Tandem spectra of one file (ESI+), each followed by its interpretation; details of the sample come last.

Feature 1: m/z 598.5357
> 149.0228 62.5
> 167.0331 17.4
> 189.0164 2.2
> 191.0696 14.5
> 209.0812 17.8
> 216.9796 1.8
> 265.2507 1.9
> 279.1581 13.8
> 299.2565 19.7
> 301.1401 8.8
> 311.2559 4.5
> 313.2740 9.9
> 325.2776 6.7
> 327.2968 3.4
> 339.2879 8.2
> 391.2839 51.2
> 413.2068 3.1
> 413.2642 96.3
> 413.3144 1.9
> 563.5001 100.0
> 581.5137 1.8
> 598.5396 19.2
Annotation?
C36H72NO5+; most likely C36H68O5 as [M+NH4]+. No structure assigned. RT = 467 s

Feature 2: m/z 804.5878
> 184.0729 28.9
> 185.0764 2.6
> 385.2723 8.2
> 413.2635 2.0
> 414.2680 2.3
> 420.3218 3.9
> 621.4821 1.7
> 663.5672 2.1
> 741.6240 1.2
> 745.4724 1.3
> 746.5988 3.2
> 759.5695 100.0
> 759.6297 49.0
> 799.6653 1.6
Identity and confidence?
Best ion formula, uncertain: C47H83NO7P+. RT = 470 s.
Peaks:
- 184.0729 C5H15NO4P+
- 759.5695 C46H80O6P+

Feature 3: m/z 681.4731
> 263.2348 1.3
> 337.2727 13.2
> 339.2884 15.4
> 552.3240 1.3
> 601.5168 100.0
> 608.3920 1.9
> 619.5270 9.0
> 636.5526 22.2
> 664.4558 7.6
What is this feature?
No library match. Ranked ion formulas (unconfirmed): C39H71O5P2+, score 0.08. Precursor loses SO3 to 601.5168. RT = 472 s

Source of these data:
Run type: pooled QC
Project: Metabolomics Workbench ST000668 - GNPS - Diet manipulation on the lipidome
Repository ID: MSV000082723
